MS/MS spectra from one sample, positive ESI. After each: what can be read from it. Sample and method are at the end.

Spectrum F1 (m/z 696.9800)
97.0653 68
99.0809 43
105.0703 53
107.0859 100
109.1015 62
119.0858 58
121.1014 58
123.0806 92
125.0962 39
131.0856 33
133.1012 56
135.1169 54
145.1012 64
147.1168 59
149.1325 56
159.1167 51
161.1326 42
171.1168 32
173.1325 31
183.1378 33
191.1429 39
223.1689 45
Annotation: Ion formula probably C28H19BrNaO15+. RT 956 s.

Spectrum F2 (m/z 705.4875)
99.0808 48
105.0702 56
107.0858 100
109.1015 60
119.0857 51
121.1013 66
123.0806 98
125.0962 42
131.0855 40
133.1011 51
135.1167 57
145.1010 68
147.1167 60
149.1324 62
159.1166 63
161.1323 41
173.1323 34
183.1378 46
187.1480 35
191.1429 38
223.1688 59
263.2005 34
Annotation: Low-mass fragments fit 149.1324 C11H17+, 135.1167 C10H15+, 133.1011 C10H13+, 131.0855 C10H11+, 121.1013 C9H13+, 119.0857 C9H11+, 109.1015 C8H13+, 107.0858 C8H11+, 105.0702 C8H9+, 99.0808 C6H11O+. RT 958 s.

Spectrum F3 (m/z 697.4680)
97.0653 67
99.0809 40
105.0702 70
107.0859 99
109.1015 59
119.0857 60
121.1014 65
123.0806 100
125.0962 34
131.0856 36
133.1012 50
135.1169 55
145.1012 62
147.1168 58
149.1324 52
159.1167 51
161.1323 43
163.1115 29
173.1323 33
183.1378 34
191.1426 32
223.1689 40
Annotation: Low-mass fragments fit 149.1324 C11H17+, 147.1168 C11H15+, 145.1012 C11H13+, 135.1169 C10H15+, 133.1012 C10H13+, 131.0856 C10H11+, 121.1014 C9H13+, 119.0857 C9H11+, 109.1015 C8H13+, 107.0859 C8H11+, 105.0702 C8H9+, 99.0809 C6H11O+, 97.0653 C6H9O+. RT 954 s.

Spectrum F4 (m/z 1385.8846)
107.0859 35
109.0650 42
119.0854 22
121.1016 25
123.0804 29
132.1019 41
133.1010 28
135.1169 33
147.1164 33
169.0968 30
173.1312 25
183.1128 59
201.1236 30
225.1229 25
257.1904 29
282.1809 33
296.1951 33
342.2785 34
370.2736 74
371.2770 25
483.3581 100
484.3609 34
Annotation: Low-mass fragments fit 135.1169 C10H15+, 133.1010 C10H13+, 121.1016 C9H13+, 119.0854 C9H11+, 109.0650 C7H9O+, 107.0859 C8H11+. RT 955 s.

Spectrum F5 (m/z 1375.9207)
95.0497 56 C6H7O+
95.0860 75 C7H11+
97.0653 62 C6H9O+
99.0809 30 C6H11O+
105.0703 65 C8H9+
107.0859 98 C8H11+
109.1015 56 C8H13+
119.0857 58 C9H11+
121.1013 59 C9H13+
123.0806 100 C8H11O+
125.0963 39 C8H13O+
131.0855 45 C10H11+
133.1012 59 C10H13+
135.1168 47 C10H15+
143.0854 33 C11H11+
145.1011 77 C11H13+
147.1167 59 C11H15+
149.1323 40 C11H17+
159.1168 60 C12H15+
161.1324 42 C12H17+
171.1169 35 C13H15+
223.1689 55
Annotation: [M+H]+ of C77H130O20; a weak lead is Swinholide B, COC1CC(O)CC(O)C(C)C(C(C)C(O)C(C)CCC2CC(OC)CC(C)O2)OC(=O)C=CC(C)=CCC(O)CC2CC=CC(CC(OC)C(C)C(O)CC(O)C(C)C(C(C)C(O)C(C)CCC3CC(OC)CC(C)O3)OC(=O)C=CC(C)=CCC(O)CC3CC=CC(C1)O3)O2 or something close to it. Estimated probability 0.51. RT 954 s.

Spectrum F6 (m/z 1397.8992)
197.0784 5 C8H14NaO4+
211.0940 6 C9H16NaO4+
375.1773 7 C28H23O+
389.1930 10 C29H25O+
419.2036 10 C30H27O2+
433.2192 9 C31H29O2+
463.3020 7 C34H39O+
477.3186 6
481.3132 86 C34H41O2+
482.3167 30
483.3187 5
495.3285 100 C35H43O2+
496.3319 36
497.3351 7
685.4268 6
699.4435 6
703.4382 56
704.4414 30
705.4446 9
717.4537 60
718.4570 34
719.4602 11
Annotation: [M+Na]+ of C77H130O20; a weak lead is swinholide B, COC1CC(C)OC(CCC(C)C(O)C(C)C2OC(=O)C=CC(C)=CCC(O)CC3C=CCC(CC(OC)C(C)C(O)CC(O)C(C)C(C(C)C(O)C(C)CCC4CC(OC)CC(C)O4)OC(=O)C=CC(C)=CCC(O)CC4C=CCC(CC(OC)CC(O)CC(O)C2C)O4)O3)C1 or something close to it. Estimated probability 0.51. RT 954 s.

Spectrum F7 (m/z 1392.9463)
97.0652 64 C6H9O+
99.0809 38 C6H11O+
105.0702 70 C8H9+
107.0859 100 C8H11+
109.1015 56 C8H13+
119.0857 62 C9H11+
121.1013 61 C9H13+
123.0806 94 C8H11O+
125.0961 38 C8H13O+
131.0856 45 C10H11+
133.1012 54 C10H13+
135.1168 52 C10H15+
143.0854 39 C11H11+
145.1011 72 C11H13+
147.1167 56 C11H15+
149.1324 46 C11H17+
155.1065 31 C9H15O2+
159.1167 63 C12H15+
161.1323 47 C12H17+
171.1166 34 C13H15+
173.1322 32 C13H17+
223.1689 73
Annotation: C77H134NO20+; most likely C77H130O20 as [M+NH4]+. No structure assigned. Estimated probability 0.75. RT 955 s.

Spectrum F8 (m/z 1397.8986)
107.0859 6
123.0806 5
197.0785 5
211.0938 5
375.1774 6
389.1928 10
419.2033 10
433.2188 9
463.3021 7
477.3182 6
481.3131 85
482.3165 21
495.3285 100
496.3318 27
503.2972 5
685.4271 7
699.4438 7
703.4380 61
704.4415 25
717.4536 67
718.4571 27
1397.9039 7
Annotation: [M+Na]+ of C77H130O20; a weak lead is swinholide B, COC1CC(C)OC(CCC(C)C(O)C(C)C2OC(=O)C=CC(C)=CCC(O)CC3C=CCC(CC(OC)C(C)C(O)CC(O)C(C)C(C(C)C(O)C(C)CCC4CC(OC)CC(C)O4)OC(=O)C=CC(C)=CCC(O)CC4C=CCC(CC(OC)CC(O)CC(O)C2C)O4)O3)C1 or something close to it. RT 955 s.

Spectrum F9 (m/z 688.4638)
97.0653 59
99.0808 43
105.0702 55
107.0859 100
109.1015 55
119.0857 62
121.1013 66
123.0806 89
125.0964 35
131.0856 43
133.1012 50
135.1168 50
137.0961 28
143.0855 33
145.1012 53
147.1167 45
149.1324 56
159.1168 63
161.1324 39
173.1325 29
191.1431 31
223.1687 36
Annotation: Low-mass fragments fit 173.1325 C13H17+, 159.1168 C12H15+, 149.1324 C11H17+, 145.1012 C11H13+, 143.0855 C11H11+, 135.1168 C10H15+, 133.1012 C10H13+, 131.0856 C10H11+, 125.0964 C8H13O+, 121.1013 C9H13+, 119.0857 C9H11+, 109.1015 C8H13+, 107.0859 C8H11+, 105.0702 C8H9+, 99.0808 C6H11O+, 97.0653 C6H9O+. RT 957 s.

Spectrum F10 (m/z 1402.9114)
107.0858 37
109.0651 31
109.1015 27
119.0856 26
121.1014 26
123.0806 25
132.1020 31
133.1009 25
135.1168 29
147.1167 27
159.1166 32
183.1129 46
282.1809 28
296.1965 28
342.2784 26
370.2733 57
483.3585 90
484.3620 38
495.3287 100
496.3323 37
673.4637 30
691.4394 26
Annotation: Low-mass fragments fit 135.1168 C10H15+, 121.1014 C9H13+, 119.0856 C9H11+, 109.1015 C8H13+, 109.0651 C7H9O+, 107.0858 C8H11+. RT 957 s.

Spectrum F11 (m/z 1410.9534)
99.0809 30 C6H11O+
105.0702 63 C8H9+
107.0859 100 C8H11+
109.1015 56 C8H13+
119.0857 53 C9H11+
121.1014 59 C9H13+
123.0806 93 C8H11O+
125.0962 38 C8H13O+
131.0856 38 C10H11+
133.1012 52 C10H13+
135.1168 57 C10H15+
145.1012 67 C11H13+
147.1167 61 C11H15+
149.1324 40 C11H17+
159.1167 56 C12H15+
161.1324 44 C12H17+
163.1116 32 C11H15O+
171.1166 31 C13H15+
173.1324 36 C13H17+
223.1689 59
495.3287 33 C35H43O2+
717.4542 46
Annotation: Ion formula probably C77H136NO21+. Another ion of the same compound would help confirm this. Estimated probability 0.76. RT 957 s.

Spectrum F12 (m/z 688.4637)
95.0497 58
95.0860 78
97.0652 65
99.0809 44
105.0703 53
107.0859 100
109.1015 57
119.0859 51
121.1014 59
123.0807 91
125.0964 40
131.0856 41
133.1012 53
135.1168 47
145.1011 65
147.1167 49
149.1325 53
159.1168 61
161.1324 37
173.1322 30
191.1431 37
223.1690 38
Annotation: Ranked ion formulas (unconfirmed): C36H66NO11+ 0.58. Top candidate: [M+NH4]+ of C36H62O11. Assuming C36H66NO11+: peaks explained: 191.1431 C13H19O+, 173.1322 C13H17+, 161.1324 C12H17+, 159.1168 C12H15+, 149.1325 C11H17+, 147.1167 C11H15+, 145.1011 C11H13+, 135.1168 C10H15+, 133.1012 C10H13+, 131.0856 C10H11+, 125.0964 C8H13O+, 123.0807 C8H11O+, 121.1014 C9H13+, 119.0859 C9H11+, 109.1015 C8H13+, 107.0859 C8H11+, 105.0703 C8H9+, 99.0809 C6H11O+, 97.0652 C6H9O+, 95.0860 C7H11+, 95.0497 C6H7O+. RT 957 s.

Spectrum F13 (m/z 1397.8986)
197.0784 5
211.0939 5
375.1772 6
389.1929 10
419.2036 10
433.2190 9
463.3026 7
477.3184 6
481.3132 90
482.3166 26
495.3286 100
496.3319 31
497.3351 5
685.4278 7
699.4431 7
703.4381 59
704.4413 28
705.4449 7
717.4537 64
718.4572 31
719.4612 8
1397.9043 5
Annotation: [M+Na]+ of C77H130O20; a weak lead is swinholide B, COC1CC(C)OC(CCC(C)C(O)C(C)C2OC(=O)C=CC(C)=CCC(O)CC3C=CCC(CC(OC)C(C)C(O)CC(O)C(C)C(C(C)C(O)C(C)CCC4CC(OC)CC(C)O4)OC(=O)C=CC(C)=CCC(O)CC4C=CCC(CC(OC)CC(O)CC(O)C2C)O4)O3)C1 or something close to it. RT 956 s.

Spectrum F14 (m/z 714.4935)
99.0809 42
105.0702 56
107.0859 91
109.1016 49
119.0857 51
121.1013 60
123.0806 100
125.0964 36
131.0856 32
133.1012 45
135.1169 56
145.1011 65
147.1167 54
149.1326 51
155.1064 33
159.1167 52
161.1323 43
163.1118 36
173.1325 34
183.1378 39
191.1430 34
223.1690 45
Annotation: Low-mass fragments fit 173.1325 C13H17+, 149.1326 C11H17+, 147.1167 C11H15+, 145.1011 C11H13+, 135.1169 C10H15+, 133.1012 C10H13+, 131.0856 C10H11+, 125.0964 C8H13O+, 121.1013 C9H13+, 119.0857 C9H11+, 109.1016 C8H13+, 107.0859 C8H11+, 105.0702 C8H9+, 99.0809 C6H11O+. RT 955 s.

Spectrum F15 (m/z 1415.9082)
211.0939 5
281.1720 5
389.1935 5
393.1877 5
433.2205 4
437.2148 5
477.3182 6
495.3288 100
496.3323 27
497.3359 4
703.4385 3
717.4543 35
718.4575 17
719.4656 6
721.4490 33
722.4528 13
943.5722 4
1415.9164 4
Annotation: Ion formula probably C77H132NaO21+. Another ion of the same compound would help confirm this. RT 956 s.

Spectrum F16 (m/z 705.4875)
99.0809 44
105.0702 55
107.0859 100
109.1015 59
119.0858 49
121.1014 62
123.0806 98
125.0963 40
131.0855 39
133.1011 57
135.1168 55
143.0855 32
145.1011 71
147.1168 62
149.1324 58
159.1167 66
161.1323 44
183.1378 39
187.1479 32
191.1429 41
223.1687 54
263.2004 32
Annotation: Low-mass fragments fit 149.1324 C11H17+, 147.1168 C11H15+, 145.1011 C11H13+, 143.0855 C11H11+, 135.1168 C10H15+, 133.1011 C10H13+, 131.0855 C10H11+, 121.1014 C9H13+, 119.0858 C9H11+, 109.1015 C8H13+, 107.0859 C8H11+, 105.0702 C8H9+, 99.0809 C6H11O+. RT 958 s.

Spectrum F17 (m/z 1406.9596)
97.0652 58 C6H9O+
99.0809 35 C6H11O+
105.0703 65 C8H9+
107.0859 98 C8H11+
109.1015 61 C8H13+
119.0857 62 C9H11+
121.1013 64 C9H13+
123.0806 88 C8H11O+
125.0961 43 C8H13O+
131.0855 37 C10H11+
133.1012 52 C10H13+
135.1169 59 C10H15+
143.0856 42 C11H11+
145.1012 74 C11H13+
147.1167 60 C11H15+
149.1324 54 C11H17+
159.1167 100 C12H15+
161.1322 42 C12H17+
187.1118 40 C13H15O+
223.1689 65
495.3283 62 C35H43O2+
1069.6215 50 C55H91NO19+•
Annotation: Ion formula probably C78H136NO20+. Estimated probability 0.83. RT 958 s.

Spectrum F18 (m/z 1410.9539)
105.0703 66 C8H9+
107.0859 100 C8H11+
109.1015 61 C8H13+
119.0857 57 C9H11+
121.1013 66 C9H13+
123.0806 99 C8H11O+
125.0962 45 C8H13O+
131.0855 45 C10H11+
133.1011 56 C10H13+
135.1168 60 C10H15+
145.1012 74 C11H13+
147.1167 66 C11H15+
149.1325 47 C11H17+
155.1065 37 C9H15O2+
159.1166 55 C12H15+
161.1324 42 C12H17+
171.1167 36 C13H15+
173.1324 38 C13H17+
223.1689 60
495.3283 78 C35H43O2+
717.4539 95
718.4568 40
Annotation: Ion formula probably C77H136NO21+. Another ion of the same compound would help confirm this. Estimated probability 0.73. RT 954 s.

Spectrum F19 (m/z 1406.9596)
97.0653 64 C6H9O+
105.0702 64 C8H9+
107.0859 97 C8H11+
109.1015 63 C8H13+
119.0858 61 C9H11+
121.1013 71 C9H13+
123.0806 100 C8H11O+
125.0962 41 C8H13O+
131.0857 41 C10H11+
133.1012 58 C10H13+
135.1169 57 C10H15+
143.0855 43 C11H11+
145.1011 86 C11H13+
147.1168 64 C11H15+
149.1323 46 C11H17+
159.1167 95 C12H15+
161.1325 47 C12H17+
173.1322 41
175.1481 39 C13H19+
187.1116 42 C13H15O+
223.1690 72
1069.6190 39 C55H91NO19+•
Annotation: Ion formula probably C78H136NO20+. Estimated probability 0.83. RT 958 s.

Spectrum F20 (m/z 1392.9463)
97.0652 62 C6H9O+
99.0809 36 C6H11O+
105.0702 70 C8H9+
107.0859 100 C8H11+
109.1015 60 C8H13+
119.0857 60 C9H11+
121.1013 63 C9H13+
123.0805 100 C8H11O+
125.0962 42 C8H13O+
131.0856 44 C10H11+
133.1012 59 C10H13+
135.1168 58 C10H15+
143.0854 37 C11H11+
145.1011 69 C11H13+
147.1167 56 C11H15+
149.1324 46 C11H17+
159.1167 73 C12H15+
161.1323 41 C12H17+
171.1167 32 C13H15+
173.1323 32 C13H17+
187.1479 32
223.1688 71
Annotation: C77H134NO20+; most likely C77H130O20 as [M+NH4]+. No structure assigned. Estimated probability 0.75. RT 955 s.

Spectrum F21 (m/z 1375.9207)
95.0496 58 C6H7O+
95.0860 79 C7H11+
97.0651 61 C6H9O+
105.0703 66 C8H9+
107.0859 100 C8H11+
109.1014 57 C8H13+
119.0857 62 C9H11+
121.1014 66 C9H13+
123.0806 95 C8H11O+
125.0963 40 C8H13O+
131.0855 47 C10H11+
133.1012 57 C10H13+
135.1168 53 C10H15+
143.0855 40 C11H11+
145.1010 71 C11H13+
147.1168 55 C11H15+
149.1325 41 C11H17+
157.1011 36 C12H13+
159.1167 68 C12H15+
161.1324 50 C12H17+
171.1166 34 C13H15+
223.1689 60
Annotation: [M+H]+ of C77H130O20; a weak lead is Swinholide B, COC1CC(O)CC(O)C(C)C(C(C)C(O)C(C)CCC2CC(OC)CC(C)O2)OC(=O)C=CC(C)=CCC(O)CC2CC=CC(CC(OC)C(C)C(O)CC(O)C(C)C(C(C)C(O)C(C)CCC3CC(OC)CC(C)O3)OC(=O)C=CC(C)=CCC(O)CC3CC=CC(C1)O3)O2 or something close to it. Estimated probability 0.51. RT 954 s.

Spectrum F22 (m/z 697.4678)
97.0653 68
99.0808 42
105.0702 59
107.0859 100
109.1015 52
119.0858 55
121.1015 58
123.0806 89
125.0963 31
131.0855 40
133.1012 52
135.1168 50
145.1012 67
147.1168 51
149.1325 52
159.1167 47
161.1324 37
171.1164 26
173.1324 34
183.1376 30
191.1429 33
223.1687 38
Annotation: Low-mass fragments fit 149.1325 C11H17+, 147.1168 C11H15+, 145.1012 C11H13+, 135.1168 C10H15+, 133.1012 C10H13+, 131.0855 C10H11+, 121.1015 C9H13+, 119.0858 C9H11+, 109.1015 C8H13+, 107.0859 C8H11+, 105.0702 C8H9+, 99.0808 C6H11O+, 97.0653 C6H9O+. RT 957 s.

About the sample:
Organism: Theonella swinhoei
MS platform: Q Exactive
Preparation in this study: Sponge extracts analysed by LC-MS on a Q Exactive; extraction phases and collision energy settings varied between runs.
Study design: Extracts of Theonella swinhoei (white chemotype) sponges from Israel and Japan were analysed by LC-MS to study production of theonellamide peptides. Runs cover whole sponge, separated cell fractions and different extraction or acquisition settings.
Run details: material: sponge tissue
Dataset: Theonella swinhoei (white chemotype)
